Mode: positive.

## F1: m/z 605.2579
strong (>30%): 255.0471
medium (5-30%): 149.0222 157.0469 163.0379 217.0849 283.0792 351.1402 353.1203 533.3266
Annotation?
Best ion formula, uncertain: C31H41O12+. A better scan would help confirm this. Much of the strong signal is not assigned to this ion. Retention time: 16.9 min.

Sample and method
Source given for the study: environmental samples
MS platform: Q Exactive
Preparation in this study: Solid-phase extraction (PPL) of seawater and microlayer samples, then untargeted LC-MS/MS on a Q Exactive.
Material: filter
Extract: solid-phase extraction (PPL)
Setting: seaspray mesocosm
Study: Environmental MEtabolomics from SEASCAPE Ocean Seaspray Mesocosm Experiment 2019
